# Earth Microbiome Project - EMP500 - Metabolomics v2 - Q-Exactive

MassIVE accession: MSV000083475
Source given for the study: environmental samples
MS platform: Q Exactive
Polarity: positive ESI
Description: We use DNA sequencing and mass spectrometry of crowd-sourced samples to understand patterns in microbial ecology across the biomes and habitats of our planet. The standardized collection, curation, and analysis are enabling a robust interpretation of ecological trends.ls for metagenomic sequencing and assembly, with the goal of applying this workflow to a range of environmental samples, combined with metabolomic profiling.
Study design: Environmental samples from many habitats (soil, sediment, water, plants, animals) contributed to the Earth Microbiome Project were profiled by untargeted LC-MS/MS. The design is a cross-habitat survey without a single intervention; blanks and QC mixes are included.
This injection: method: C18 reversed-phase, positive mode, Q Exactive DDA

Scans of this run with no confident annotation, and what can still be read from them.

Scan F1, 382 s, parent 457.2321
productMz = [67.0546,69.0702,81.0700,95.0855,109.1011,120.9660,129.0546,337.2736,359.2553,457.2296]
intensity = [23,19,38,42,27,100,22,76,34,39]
ion = ["C5H7+","C5H9+","C6H9+","C7H11+","C8H13+","","C6H9O3+","","C21H36NaO3+ loss of H3PO4","precursor"]
Call: Composition C21H39NaO7P+; not identified further. Class: Glycerophospholipids.

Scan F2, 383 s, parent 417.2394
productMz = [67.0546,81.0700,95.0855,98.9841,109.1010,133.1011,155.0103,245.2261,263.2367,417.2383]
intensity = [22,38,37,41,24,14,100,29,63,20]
ion = ["C5H7+","C6H9+","C7H11+","H4O4P+","C8H13+","C10H13+","C3H8O5P+","C18H29+","C18H31O+","precursor"]
Call: Best ion formula, uncertain: C21H38O6P+.
Ranked candidates for C21H37O6P [M+H]+: CPA(18:2(9Z,12Z)/0:0), CCCCCC=CCC=CCCCCCCCC(=O)OCC1COP(=O)(O)O1, p=29% | not listed, p=71%

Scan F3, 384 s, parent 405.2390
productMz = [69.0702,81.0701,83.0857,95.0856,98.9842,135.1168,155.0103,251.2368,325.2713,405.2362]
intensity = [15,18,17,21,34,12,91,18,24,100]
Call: By mass alone: 135.1168 C10H15+, 95.0856 C7H11+, 83.0857 C6H11+, 81.0701 C6H9+, 69.0702 C5H9+. No confident formula. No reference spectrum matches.

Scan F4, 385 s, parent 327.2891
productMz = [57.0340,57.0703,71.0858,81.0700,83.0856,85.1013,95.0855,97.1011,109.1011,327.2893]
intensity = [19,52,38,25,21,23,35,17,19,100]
ion = ["C3H5O+","C4H9+","C5H11+","C6H9+","C6H11+","C6H13+","C7H11+","C7H13+","C8H13+","precursor"]
Call: A weak lead: MG 17:0, C20H40O4, [M+H-H2O]+.

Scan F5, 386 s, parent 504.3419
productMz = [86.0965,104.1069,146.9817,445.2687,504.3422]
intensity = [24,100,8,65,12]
ion = ["C5H12N+","C5H14NO+","C2H5NaO4P+","C21H43NaO6P+ loss of C3H9N","precursor"]
Call: A weak lead: LPC O-16:0, C24H52NO6P, [M+Na]+.

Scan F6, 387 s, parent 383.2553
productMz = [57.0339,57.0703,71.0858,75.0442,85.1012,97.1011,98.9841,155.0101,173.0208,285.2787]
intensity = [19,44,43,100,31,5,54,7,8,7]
ion = ["C3H5O+","C4H9+","C5H11+","C3H7O2+","C6H13+","C7H13+","H4O4P+","C3H8O5P+","C3H10O6P+","C18H37O2+ loss of H3PO4"]
Call: A weak lead: LPA O-15:0, C18H39O6P, [M+H]+.

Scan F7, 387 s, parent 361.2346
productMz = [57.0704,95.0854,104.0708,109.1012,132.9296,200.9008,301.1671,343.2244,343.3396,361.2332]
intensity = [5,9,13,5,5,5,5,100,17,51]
ion = ["C4H9+","C7H11+","","C8H13+","","","","C20H32NaO3+ loss of H2O","","precursor"]
Call: Best ion formula, uncertain: C20H34NaO4+.
Ranked candidates for C20H34O4 [M+Na]+: 11-Deoxy-PGE1, CCCCCC(O)C=CC1CCC(=O)C1CCCCCCC(=O)O, p=15% | not listed, p=85%

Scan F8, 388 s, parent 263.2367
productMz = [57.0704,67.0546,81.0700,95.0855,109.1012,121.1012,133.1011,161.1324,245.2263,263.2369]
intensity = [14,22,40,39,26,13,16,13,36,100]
ion = ["C4H9+","C5H7+","C6H9+","C7H11+","C8H13+","C9H13+","C10H13+","C12H17+","C18H29+ loss of H2O","precursor"]
Call: Composition C18H31O+; not identified further. Class: Fatty Acyls.

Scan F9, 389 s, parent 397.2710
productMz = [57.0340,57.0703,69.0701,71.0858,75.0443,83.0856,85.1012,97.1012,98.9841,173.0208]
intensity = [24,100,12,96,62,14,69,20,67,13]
ion = ["C3H5O+","C4H9+","C5H9+","C5H11+","C3H7O2+","C6H11+","C6H13+","C7H13+","H4O4P+","C3H10O6P+"]
Call: A weak lead: LPA O-16:0, C19H41O6P, [M+H]+.

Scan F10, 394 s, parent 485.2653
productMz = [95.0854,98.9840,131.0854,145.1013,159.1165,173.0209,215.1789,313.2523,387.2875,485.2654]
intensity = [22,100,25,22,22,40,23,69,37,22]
ion = ["C7H11+","H4O4P+","C10H11+","C11H13+","C12H15+","C3H10O6P+","C16H23+","C22H33O+","","precursor"]
Call: Probably LPA 22:5, C25H41O7P, as [M+H]+.

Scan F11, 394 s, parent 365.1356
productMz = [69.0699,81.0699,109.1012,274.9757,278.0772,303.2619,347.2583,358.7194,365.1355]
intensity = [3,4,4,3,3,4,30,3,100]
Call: Composition C20H22NaO5+; not identified further. This ion alone may not settle the call.

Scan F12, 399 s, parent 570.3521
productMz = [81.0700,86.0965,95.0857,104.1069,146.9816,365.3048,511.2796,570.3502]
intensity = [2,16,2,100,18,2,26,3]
ion = ["","C5H12N+","","C5H14NO+","C2H5NaO4P+","","C25H45NaO7P+ loss of C3H9N","precursor"]
Call: A weak lead: LPC 20:2, C28H54NO7P, [M+Na]+.

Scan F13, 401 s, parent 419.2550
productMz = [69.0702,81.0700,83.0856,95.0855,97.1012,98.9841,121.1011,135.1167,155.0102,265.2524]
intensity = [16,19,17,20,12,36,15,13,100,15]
ion = ["C5H9+","C6H9+","C6H11+","C7H11+","C7H13+","H4O4P+","C9H13+","C10H15+","C3H8O5P+","C18H33O+"]
Call: [M+H]+ of C21H39O6P; a weak lead is CPA(18:1(9Z)/0:0), CCCCCCCCC=CCCCCCCCC(=O)OCC1COP(=O)(O)O1 or something close to it. Class: Glycerophospholipids.

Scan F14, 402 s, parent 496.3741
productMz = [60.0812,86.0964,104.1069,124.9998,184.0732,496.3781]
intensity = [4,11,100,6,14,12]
ion = ["C3H10N+","C5H12N+","C5H14NO+","C2H6O4P+","C5H15NO4P+","precursor"]
Call: Probably LPC O-17:0, C25H54NO6P, as [M+H]+.

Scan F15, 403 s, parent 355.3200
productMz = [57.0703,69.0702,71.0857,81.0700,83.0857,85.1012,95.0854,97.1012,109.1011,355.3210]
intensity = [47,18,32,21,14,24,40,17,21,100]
ion = ["C4H9+","C5H9+","C5H11+","C6H9+","C6H11+","C6H13+","C7H11+","C7H13+","C8H13+","precursor"]
Call: Likely formula C22H44O4 ([M+H-H2O]+, ion C22H43O3+). Class: Glycerolipids.
